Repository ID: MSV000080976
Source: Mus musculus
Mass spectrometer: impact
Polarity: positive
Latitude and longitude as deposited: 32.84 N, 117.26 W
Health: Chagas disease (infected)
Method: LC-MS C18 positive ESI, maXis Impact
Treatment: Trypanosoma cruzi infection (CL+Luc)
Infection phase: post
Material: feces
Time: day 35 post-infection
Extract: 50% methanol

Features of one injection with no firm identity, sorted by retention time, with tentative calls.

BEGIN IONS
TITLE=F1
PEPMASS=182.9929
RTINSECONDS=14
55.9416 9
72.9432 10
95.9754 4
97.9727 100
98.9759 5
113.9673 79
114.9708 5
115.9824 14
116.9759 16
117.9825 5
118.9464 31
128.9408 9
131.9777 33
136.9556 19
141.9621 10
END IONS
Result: Reads as inorganic or metal-containing ion. (p = 0.80)

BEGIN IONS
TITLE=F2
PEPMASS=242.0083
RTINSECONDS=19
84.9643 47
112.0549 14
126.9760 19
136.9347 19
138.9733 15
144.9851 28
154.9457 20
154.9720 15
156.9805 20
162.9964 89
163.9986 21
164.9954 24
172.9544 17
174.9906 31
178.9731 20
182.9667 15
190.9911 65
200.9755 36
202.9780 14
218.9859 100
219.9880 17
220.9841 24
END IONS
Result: Reads as inorganic or metal-containing ion. (p = 0.80)

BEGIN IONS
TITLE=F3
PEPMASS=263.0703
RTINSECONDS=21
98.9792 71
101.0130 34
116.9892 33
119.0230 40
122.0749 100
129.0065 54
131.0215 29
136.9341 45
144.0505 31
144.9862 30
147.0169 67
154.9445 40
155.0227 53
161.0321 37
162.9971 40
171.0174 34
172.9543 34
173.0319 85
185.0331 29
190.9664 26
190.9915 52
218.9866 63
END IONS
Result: Ranked ion formulas (unconfirmed): C9H15N2O5S+ 0.08.

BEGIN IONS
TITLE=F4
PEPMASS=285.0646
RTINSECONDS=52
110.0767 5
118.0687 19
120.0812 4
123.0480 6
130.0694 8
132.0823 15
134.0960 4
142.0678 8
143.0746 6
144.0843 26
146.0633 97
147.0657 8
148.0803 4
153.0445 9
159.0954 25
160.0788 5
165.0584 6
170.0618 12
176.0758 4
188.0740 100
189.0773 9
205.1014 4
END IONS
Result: Tentative composition C11H14N2O5P+. Some main peaks are unassigned, so the spectrum may be mixed.

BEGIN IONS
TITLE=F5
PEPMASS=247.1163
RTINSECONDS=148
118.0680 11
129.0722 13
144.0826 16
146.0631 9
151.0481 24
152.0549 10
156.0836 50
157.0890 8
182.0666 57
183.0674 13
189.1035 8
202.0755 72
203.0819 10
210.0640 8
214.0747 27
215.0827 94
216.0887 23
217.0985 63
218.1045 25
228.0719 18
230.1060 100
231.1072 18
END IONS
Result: Reads as calcium adduct ion (CaC9H23N2OS+). (p = 0.55)

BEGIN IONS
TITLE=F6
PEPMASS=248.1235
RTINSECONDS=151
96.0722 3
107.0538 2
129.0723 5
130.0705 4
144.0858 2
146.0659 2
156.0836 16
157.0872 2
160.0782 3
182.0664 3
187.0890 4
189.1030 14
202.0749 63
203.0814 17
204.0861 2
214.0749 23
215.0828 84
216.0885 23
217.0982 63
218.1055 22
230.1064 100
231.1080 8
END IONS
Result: Reads as metal adduct ion. (p = 0.51)

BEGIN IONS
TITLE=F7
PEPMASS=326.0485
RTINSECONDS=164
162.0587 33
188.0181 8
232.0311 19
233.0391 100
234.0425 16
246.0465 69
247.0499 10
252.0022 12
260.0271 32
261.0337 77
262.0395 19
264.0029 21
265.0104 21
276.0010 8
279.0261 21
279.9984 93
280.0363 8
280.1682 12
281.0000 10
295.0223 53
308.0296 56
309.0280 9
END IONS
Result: Not annotated.

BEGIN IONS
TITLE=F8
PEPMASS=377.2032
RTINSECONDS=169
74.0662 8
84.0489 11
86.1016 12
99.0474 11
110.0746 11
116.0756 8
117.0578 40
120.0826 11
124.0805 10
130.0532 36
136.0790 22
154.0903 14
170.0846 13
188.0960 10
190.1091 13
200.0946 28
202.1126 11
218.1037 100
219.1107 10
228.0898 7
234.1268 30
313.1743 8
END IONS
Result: No annotation.

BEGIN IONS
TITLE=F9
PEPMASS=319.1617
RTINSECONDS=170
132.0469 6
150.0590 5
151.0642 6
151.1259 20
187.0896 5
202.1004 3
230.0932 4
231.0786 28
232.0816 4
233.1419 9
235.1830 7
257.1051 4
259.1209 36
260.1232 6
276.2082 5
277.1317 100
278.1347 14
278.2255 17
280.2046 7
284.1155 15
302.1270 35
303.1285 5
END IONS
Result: Reads as metal adduct ion. (p = 0.55)

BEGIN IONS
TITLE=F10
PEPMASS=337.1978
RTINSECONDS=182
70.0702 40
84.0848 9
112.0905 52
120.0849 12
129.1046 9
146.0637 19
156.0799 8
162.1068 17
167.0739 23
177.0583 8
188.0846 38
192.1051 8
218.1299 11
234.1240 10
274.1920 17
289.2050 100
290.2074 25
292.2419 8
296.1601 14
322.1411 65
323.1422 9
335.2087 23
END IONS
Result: Reads as calcium adduct ion (CaC14H35NO3S+). (p = 0.59)

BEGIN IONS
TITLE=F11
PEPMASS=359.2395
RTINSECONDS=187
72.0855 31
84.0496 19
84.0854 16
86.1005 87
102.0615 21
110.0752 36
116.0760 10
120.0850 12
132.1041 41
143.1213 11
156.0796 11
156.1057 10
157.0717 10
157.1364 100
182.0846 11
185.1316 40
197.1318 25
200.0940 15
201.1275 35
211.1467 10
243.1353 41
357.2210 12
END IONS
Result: Small ions: 132.1041 C6H14NO2+.

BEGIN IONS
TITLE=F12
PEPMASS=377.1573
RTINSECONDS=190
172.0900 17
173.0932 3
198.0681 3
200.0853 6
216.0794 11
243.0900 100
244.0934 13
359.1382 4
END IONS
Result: Ranked ion formulas (unconfirmed): C15H25N2O9+ 0.17.

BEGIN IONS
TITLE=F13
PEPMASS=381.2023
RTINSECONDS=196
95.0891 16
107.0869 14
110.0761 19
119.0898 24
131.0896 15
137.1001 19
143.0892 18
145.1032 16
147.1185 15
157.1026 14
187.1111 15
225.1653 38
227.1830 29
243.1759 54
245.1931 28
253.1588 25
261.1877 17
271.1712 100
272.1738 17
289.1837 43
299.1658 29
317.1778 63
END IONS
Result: Ranked ion formulas (unconfirmed): C19H29N2O6+ 0.09. Small ions: 157.1026 C12H13+, 147.1185 C11H15+, 107.0869 C8H11+.

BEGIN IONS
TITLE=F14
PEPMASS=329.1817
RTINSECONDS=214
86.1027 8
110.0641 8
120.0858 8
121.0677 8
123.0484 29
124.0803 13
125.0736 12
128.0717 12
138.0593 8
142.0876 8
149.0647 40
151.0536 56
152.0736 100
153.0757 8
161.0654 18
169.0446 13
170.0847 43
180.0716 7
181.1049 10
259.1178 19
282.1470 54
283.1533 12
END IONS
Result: No confident match or formula.

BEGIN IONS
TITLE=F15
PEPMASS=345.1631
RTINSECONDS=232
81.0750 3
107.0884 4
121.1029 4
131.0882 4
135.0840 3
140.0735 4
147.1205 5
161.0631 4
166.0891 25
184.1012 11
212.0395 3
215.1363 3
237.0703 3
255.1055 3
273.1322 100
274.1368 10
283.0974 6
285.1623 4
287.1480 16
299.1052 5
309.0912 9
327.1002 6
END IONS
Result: Ranked ion formulas (unconfirmed): C19H22FN2O3+ 0.16.

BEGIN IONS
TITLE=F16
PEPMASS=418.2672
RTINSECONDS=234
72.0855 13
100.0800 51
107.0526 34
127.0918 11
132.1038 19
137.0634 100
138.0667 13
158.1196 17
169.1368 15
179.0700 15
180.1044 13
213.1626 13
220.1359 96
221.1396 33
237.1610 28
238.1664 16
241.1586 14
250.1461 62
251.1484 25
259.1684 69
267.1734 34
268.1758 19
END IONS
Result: Tentative composition C18H36N5O6+. This spectrum alone may not be enough to confirm it. (p = 0.60).
Peak formulas, by exact mass: 132.1038 = C6H14NO2+ | 158.1196 = C8H16NO2+ | 180.1044 = C10H14NO2+ | 213.1626 = C11H21N2O2+ | 220.1359 = C13H18NO2+ | 237.1610 = C13H21N2O2+ | 259.1684 = C12H23N2O4+ | 267.1734 = C14H23N2O3+ | 268.1758 = C11H26NO6+

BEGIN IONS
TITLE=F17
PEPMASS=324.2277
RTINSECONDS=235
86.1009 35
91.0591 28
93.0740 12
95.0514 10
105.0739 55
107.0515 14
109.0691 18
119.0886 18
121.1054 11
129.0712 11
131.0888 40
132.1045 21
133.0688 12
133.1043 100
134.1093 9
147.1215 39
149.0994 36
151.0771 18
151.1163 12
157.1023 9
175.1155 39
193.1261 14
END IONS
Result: No confident match or formula.

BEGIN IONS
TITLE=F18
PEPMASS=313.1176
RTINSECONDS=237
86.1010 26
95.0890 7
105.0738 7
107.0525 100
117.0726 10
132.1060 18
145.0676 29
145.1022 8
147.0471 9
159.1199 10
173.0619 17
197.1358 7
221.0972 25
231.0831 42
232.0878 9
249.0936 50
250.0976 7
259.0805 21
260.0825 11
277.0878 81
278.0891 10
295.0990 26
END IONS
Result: Small ions: 145.1022 C11H13+.

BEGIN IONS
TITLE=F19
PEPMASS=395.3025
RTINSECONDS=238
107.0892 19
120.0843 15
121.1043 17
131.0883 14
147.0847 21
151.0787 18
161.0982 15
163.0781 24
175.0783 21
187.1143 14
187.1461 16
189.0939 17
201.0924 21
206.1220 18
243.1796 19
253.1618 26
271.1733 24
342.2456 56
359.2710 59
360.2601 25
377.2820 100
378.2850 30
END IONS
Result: Unassigned.

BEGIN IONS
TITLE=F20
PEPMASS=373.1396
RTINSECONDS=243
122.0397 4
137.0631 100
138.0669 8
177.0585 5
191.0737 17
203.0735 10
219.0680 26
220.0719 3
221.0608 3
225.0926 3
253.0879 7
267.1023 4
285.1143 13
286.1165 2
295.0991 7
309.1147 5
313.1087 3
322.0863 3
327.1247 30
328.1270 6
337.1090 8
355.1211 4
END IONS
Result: Reads as calcium adduct ion (CaC12H29O10+). (p = 0.51)

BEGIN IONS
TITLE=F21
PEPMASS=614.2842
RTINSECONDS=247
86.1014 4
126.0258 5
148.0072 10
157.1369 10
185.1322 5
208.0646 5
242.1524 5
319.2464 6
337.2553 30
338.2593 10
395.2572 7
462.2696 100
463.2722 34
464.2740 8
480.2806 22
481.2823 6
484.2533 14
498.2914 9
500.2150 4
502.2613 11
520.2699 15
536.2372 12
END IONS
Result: [M+NH4]+ of C26H45NO10S2; a weak lead is 3-Sulfocholyltaurine, CC(CCC(=O)NCCS(=O)(=O)O)C1CCC2C3C(O)CC4CC(OS(=O)(=O)O)CCC4(C)C3CC(O)C12C or something close to it. The selected precursor is its M+1 isotope peak. (p = 0.50)

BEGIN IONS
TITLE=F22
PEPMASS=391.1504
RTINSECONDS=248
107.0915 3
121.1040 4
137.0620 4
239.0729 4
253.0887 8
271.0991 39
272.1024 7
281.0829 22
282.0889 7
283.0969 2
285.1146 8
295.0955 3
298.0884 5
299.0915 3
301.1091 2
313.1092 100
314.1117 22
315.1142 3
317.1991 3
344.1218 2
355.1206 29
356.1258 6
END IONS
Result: Reads as metal adduct ion. (p = 0.56)
